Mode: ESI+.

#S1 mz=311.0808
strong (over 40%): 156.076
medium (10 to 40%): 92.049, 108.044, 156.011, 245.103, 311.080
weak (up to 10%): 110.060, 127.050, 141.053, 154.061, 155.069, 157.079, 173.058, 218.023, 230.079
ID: [M+H]+ of C12H14N4O4S, probably Sulfadimethoxine, COc1cc(NS(=O)(=O)c2ccc(N)cc2)nc(OC)n1. Likely class: Benzene and substituted derivatives. Estimated probability 0.79. Eluted at 4.4 min.
Chance of each structure for C12H14N4O4S [M+H]+: 0.79 Sulfadimethoxine, COc1cc(NS(=O)(=O)c2ccc(N)cc2)nc(OC)n1 | 0.09 sulphamoprine, COc1cc(OC)nc(NS(=O)(=O)c2ccc(N)cc2)n1 | 0.05 Sulfadoxine, COc1ncnc(NS(=O)(=O)c2ccc(N)cc2)c1OC | 0.07 other

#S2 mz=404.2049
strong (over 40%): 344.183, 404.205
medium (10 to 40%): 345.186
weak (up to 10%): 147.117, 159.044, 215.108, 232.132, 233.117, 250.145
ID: Mass differences fit C2H4O2 to 344.183. Tentative composition C20H31NNaO6+. Estimated probability 0.75. Eluted at 4.4 min.

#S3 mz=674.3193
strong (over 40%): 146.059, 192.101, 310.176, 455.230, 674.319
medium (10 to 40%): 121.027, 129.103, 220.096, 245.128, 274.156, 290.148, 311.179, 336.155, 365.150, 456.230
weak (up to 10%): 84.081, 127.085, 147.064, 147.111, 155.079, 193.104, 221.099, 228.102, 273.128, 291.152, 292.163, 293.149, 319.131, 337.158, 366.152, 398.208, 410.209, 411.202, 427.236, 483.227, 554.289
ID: Low-mass fragments fit 147.111 C6H15N2O2+, 129.103 C6H13N2O+, 84.081 C5H10N+. Eluted at 4.9 min.

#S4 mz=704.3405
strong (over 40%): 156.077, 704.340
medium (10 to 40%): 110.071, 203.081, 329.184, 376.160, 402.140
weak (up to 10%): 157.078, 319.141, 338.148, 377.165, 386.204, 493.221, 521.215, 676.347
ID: No annotation. Eluted at 5.2 min.

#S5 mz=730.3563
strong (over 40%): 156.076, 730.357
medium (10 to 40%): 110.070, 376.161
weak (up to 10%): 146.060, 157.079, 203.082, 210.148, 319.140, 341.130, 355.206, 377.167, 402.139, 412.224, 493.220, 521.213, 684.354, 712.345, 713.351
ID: Ranked ion formulas (unconfirmed): C37H52N3O12+ 0.16. Eluted at 5.5 min.

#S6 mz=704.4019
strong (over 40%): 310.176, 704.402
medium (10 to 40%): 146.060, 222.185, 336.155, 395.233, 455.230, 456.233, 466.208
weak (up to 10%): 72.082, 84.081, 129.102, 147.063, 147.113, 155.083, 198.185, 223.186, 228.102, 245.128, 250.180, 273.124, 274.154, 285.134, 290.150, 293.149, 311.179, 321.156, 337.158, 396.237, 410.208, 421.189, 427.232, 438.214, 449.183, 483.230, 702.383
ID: Low-mass fragments fit 84.081 C5H10N+, 72.082 C4H10N+. Eluted at 5.7 min.

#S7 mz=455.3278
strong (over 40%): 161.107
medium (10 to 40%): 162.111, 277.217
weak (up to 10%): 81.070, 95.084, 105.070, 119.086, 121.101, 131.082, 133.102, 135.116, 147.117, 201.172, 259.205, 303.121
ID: Low-mass fragments fit 135.116 C10H15+, 133.102 C10H13+, 121.101 C9H13+, 119.086 C9H11+. Ranked ion formulas (unconfirmed): C28H43N2O3+ 0.22. Eluted at 5.7 min.

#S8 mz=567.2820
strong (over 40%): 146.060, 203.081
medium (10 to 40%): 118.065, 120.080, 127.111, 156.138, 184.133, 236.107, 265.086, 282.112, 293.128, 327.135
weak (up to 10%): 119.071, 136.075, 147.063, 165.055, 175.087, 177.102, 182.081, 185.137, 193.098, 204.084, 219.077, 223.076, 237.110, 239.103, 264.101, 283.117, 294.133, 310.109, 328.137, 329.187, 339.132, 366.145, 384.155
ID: Tentative composition C30H39N4O7+. Estimated probability 0.54. Eluted at 5.7 min.

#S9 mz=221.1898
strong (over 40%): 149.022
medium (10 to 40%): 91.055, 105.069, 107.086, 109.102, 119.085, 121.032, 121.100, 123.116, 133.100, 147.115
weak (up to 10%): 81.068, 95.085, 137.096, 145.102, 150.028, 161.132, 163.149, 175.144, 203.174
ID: C15H25O+; most likely C15H24O as [M+H]+. No structure assigned. Estimated probability 0.71. Eluted at 5.7 min.

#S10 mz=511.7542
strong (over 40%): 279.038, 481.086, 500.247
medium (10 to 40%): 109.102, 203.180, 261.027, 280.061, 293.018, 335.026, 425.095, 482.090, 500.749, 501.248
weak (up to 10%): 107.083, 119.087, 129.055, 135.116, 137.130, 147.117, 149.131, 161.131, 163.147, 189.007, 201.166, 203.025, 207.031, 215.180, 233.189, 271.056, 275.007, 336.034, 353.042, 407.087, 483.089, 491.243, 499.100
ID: Low-mass fragments fit 147.117 C11H15+, 135.116 C10H15+, 109.102 C8H13+. Eluted at 5.8 min.

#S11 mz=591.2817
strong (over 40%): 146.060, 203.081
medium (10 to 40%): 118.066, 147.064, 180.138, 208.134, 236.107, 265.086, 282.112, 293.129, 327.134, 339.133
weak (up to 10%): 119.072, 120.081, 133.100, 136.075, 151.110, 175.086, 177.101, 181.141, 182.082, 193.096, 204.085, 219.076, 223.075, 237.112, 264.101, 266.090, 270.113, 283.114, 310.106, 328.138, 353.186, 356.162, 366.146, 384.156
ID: Tentative composition C32H39N4O7+. Estimated probability 0.54. Eluted at 5.8 min.

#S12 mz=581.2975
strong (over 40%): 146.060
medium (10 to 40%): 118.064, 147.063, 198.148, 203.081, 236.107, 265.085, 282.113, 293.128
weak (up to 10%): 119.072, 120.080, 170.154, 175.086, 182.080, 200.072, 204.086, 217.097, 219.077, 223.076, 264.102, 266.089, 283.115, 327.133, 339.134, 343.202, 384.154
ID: Tentative composition C31H41N4O7+. Estimated probability 0.74. Eluted at 5.9 min.

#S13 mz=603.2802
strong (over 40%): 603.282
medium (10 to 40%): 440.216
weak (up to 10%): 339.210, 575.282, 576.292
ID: Mass differences fit CO to 575.282. Tentative composition C31H40N4NaO7+. This ion alone may not settle the call. Estimated probability 0.72. Eluted at 5.9 min.

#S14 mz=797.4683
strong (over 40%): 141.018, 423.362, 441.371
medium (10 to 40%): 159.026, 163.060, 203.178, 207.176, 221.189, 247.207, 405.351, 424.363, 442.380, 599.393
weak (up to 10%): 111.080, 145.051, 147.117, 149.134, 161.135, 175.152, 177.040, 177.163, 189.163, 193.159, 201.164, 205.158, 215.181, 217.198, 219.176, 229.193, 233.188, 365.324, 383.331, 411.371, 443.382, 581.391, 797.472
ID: [M+H]+ of C42H68O14; a weak lead is Soyasaponin III, CC1(C)CC(O)C2(C)CCC3(C)C(=CCC4C5(C)CCC(OC6OC(C(=O)O)C(O)C(O)C6OC6OC(CO)C(O)C(O)C6O)C(C)(CO)C5CCC43C)C2C1 or something close to it. A better scan would help confirm this. Estimated probability 0.60. Eluted at 5.9 min.
Chance of each structure for C42H68O14 [M+H]+: 0.60 Soyasaponin III, CC1(C)CC(O)C2(C)CCC3(C)C(=CCC4C5(C)CCC(OC6OC(C(=O)O)C(O)C(O)C6OC6OC(CO)C(O)C(O)C6O)C(C)(CO)C5CCC43C)C2C1 | 0.06 CC1(C)CC2C3=CCC4C5(C)CCC(OC6OC(C(=O)O)C(O)C(O)C6OC6OC(CO)C(O)C(O)C6O)C(C)(CO)C5CCC4(C)C3(C)CCC2(C)CC1O | 0.34 other

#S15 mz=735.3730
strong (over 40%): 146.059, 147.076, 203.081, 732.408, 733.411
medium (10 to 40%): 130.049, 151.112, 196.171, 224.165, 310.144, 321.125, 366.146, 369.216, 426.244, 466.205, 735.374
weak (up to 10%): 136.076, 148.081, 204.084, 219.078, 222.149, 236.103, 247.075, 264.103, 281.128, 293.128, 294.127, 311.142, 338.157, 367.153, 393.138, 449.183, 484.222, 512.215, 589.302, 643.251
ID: Tentative composition C42H55O11+. A better scan would help confirm this. Some main peaks are unassigned, so the spectrum may be mixed. Eluted at 5.9 min.

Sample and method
Source given for the study: food metagenome
Acquired on: maXis
Study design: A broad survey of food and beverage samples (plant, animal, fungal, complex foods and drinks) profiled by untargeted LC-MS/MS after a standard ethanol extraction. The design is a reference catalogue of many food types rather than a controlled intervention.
Setting: solid material, frozen
Food category: food_source_complex
Method: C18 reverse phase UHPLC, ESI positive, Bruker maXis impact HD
Extract: ethanol-water (19:1)
Material: Tempeh_fermented_soybean_product
Project: GFOP - Food - Beverage - Data set 1
Accession: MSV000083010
